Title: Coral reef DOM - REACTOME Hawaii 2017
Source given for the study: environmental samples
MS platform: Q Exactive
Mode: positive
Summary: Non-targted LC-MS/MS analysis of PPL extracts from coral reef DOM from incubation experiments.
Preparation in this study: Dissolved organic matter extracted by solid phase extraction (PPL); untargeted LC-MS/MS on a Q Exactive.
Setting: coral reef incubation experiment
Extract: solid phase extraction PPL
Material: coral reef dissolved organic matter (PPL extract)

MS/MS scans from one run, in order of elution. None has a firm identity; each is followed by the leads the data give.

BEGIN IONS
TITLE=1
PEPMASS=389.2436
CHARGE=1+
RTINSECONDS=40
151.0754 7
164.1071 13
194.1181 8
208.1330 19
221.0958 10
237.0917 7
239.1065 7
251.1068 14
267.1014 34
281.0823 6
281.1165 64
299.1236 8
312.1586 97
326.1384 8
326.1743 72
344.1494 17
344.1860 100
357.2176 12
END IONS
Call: By mass alone: 164.1071 C10H14NO+. No confident formula. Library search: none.

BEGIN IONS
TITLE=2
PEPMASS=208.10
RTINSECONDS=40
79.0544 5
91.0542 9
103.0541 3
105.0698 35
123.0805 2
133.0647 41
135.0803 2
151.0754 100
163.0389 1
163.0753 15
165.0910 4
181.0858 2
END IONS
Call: No confident formula. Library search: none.

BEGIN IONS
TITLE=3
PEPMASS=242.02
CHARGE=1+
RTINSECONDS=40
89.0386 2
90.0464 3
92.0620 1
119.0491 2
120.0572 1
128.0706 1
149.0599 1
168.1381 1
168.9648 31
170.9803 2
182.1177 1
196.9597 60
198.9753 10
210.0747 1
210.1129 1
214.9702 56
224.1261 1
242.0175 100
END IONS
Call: Likely inorganic or metal-containing ion.

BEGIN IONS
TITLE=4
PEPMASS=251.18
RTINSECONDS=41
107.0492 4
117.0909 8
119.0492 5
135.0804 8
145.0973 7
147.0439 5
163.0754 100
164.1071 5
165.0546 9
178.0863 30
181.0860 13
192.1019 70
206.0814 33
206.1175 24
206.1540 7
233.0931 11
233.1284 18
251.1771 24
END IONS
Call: By mass alone: 117.0909 C6H13O2+. No confident formula. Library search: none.

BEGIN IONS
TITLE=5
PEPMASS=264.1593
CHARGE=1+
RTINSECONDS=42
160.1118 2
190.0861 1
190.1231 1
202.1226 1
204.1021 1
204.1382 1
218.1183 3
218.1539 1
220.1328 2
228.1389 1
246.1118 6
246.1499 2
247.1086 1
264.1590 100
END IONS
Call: By mass alone: 160.1118 C11H14N+. No confident formula. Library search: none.

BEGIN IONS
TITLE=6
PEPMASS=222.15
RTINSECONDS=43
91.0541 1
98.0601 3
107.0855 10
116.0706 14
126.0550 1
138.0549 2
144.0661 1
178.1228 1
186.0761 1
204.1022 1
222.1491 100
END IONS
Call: By mass alone: 138.0549 C7H8NO2+, 126.0550 C6H8NO2+, 116.0706 C5H10NO2+, 107.0855 C8H11+, 98.0601 C5H8NO+, 91.0541 C7H7+. No confident formula. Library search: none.

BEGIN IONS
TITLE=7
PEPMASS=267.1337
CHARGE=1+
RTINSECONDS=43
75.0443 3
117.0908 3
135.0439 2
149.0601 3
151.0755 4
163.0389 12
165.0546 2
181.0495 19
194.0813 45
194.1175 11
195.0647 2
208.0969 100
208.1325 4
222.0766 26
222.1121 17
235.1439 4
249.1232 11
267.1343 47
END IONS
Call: Reads as calcium adduct ion (CaC7H23N4O4+).

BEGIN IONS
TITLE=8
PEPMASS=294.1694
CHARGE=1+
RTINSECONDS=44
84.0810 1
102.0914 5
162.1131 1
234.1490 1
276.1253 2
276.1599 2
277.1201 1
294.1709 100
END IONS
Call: By mass alone: 162.1131 C7H16NO3+, 102.0914 C5H12NO+, 84.0810 C5H10N+. Commonly read as 84.0810 (lysine or pipecolate immonium), though other structures fit. No confident formula. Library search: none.

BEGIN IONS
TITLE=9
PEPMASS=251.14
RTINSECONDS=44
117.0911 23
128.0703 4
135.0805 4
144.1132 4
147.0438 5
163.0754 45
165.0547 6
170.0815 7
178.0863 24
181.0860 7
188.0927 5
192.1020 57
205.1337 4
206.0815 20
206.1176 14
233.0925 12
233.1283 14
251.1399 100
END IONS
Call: By mass alone: 170.0815 C8H12NO3+, 144.1132 C6H14N3O+, 135.0805 C9H11O+, 128.0703 C6H10NO2+, 117.0911 C6H13O2+. No confident formula. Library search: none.

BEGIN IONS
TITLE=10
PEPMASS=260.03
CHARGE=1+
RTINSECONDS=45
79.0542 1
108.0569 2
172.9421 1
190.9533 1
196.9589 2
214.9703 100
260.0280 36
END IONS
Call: Likely inorganic or metal-containing ion.

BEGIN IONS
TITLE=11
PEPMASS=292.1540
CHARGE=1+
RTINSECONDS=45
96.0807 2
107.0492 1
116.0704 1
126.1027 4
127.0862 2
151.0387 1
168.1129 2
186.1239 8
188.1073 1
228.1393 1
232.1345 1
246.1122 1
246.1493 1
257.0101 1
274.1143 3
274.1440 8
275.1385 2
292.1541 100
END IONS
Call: By mass alone: 168.1129 C8H14N3O+, 126.1027 C6H12N3+, 116.0704 C5H10NO2+, 107.0492 C7H7O+, 96.0807 C6H10N+. No confident formula. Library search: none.

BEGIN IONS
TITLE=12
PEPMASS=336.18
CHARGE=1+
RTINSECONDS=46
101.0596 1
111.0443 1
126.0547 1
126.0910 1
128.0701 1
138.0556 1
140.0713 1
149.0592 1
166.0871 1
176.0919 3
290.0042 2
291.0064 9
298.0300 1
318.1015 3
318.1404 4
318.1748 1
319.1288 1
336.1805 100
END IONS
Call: By mass alone: 140.0713 C7H10NO2+, 138.0556 C7H8NO2+, 126.0910 C7H12NO+, 126.0547 C6H8NO2+, 111.0443 C6H7O2+, 101.0596 C5H9O2+. No confident formula. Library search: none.

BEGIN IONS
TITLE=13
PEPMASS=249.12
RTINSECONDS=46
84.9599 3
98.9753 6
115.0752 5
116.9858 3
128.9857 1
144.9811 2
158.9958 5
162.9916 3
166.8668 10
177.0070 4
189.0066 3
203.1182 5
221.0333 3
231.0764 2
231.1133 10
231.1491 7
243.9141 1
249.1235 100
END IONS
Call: By mass alone: 115.0752 C6H11O2+. No confident formula. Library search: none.

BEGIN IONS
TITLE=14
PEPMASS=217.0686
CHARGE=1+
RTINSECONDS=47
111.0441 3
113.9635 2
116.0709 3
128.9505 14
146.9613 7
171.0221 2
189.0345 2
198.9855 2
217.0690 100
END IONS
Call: No confident formula. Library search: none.

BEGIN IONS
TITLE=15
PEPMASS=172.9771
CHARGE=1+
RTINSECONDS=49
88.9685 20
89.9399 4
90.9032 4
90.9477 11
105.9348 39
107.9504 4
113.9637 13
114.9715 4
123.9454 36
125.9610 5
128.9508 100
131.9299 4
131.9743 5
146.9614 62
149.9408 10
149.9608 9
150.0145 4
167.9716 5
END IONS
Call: Likely inorganic or metal-containing ion.

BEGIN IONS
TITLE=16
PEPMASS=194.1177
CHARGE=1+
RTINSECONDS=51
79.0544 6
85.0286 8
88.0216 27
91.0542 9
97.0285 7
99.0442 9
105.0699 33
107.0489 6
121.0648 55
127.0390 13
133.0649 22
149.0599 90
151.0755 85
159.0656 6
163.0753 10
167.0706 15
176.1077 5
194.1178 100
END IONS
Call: By mass alone: 121.0648 C8H9O+, 107.0489 C7H7O+, 105.0699 C8H9+, 99.0442 C5H7O2+, 97.0285 C5H5O2+, 91.0542 C7H7+, 85.0286 C4H5O2+, 79.0544 C6H7+. No confident formula. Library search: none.

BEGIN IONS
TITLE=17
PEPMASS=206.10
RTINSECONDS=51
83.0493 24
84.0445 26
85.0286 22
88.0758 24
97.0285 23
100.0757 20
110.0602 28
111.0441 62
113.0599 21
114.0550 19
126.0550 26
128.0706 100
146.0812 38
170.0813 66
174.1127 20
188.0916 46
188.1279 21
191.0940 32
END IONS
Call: No confident formula. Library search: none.

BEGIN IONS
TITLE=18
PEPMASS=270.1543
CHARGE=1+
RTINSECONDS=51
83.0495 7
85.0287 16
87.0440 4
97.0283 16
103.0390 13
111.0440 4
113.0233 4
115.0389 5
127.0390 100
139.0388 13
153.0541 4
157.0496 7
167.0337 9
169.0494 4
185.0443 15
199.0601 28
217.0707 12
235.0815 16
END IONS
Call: By mass alone: 85.0287 C4H5O2+, 83.0495 C5H7O+. No confident formula. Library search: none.

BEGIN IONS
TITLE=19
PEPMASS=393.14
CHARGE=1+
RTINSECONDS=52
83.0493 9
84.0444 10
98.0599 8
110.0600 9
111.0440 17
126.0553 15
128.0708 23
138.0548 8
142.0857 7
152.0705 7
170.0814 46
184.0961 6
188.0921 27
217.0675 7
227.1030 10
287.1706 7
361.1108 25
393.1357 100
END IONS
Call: By mass alone: 170.0814 C8H12NO3+, 152.0705 C8H10NO2+, 138.0548 C7H8NO2+, 128.0708 C6H10NO2+, 126.0553 C6H8NO2+, 111.0440 C6H7O2+, 110.0600 C6H8NO+, 98.0599 C5H8NO+, 84.0444 C4H6NO+, 83.0493 C5H7O+. Commonly read as 84.0444 (glutamate or glutamine fragment), though other structures fit. No confident formula. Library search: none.

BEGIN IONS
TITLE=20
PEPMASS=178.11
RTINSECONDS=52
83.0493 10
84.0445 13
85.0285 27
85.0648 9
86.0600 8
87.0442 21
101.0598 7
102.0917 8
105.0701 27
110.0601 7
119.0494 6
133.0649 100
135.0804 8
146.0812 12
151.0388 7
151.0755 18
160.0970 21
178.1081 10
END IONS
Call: By mass alone: 135.0804 C9H11O+, 110.0601 C6H8NO+, 105.0701 C8H9+, 102.0917 C5H12NO+. No confident formula. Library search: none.

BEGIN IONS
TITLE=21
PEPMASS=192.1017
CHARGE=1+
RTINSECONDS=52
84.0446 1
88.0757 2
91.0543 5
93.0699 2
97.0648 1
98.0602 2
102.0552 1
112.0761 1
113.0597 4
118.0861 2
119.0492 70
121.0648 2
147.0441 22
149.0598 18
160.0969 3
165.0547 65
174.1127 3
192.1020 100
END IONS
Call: By mass alone: 113.0597 C6H9O2+, 91.0543 C7H7+. No confident formula. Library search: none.

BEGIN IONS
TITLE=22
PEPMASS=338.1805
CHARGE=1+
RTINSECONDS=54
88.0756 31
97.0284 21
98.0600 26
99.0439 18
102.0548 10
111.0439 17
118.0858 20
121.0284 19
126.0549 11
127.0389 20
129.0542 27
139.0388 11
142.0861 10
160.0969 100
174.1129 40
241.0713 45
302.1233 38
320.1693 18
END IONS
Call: By mass alone: 174.1129 C8H16NO3+, 160.0969 C7H14NO3+, 142.0861 C7H12NO2+, 127.0389 C6H7O3+, 126.0549 C6H8NO2+, 118.0858 C5H12NO2+, 111.0439 C6H7O2+, 102.0548 C4H8NO2+, 99.0439 C5H7O2+, 98.0600 C5H8NO+, 97.0284 C5H5O2+, 88.0756 C4H10NO+. No confident formula. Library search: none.

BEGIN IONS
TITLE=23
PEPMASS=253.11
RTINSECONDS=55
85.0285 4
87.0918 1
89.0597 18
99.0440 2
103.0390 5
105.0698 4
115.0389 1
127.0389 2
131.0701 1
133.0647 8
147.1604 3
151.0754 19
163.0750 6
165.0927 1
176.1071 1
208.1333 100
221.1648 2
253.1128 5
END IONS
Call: By mass alone: 89.0597 C4H9O2+. Commonly read as 89.0597 (polyethylene glycol unit), though other structures fit. No confident formula. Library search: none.

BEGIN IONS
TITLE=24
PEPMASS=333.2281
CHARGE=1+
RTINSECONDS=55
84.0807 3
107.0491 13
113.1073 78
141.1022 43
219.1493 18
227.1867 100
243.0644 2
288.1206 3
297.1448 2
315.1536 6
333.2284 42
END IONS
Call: By mass alone: 141.1022 C7H13N2O+, 113.1073 C6H13N2+, 107.0491 C7H7O+. No confident formula. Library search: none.

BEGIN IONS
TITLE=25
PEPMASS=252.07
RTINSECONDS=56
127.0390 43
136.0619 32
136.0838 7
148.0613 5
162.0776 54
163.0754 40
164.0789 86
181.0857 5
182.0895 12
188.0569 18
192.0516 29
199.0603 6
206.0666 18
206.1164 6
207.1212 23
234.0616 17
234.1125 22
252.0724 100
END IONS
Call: By mass alone: 136.0619 C5H6N5+, 127.0390 C6H7O3+. Commonly read as 136.0619 (protonated adenine), though other structures fit. No confident formula. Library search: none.
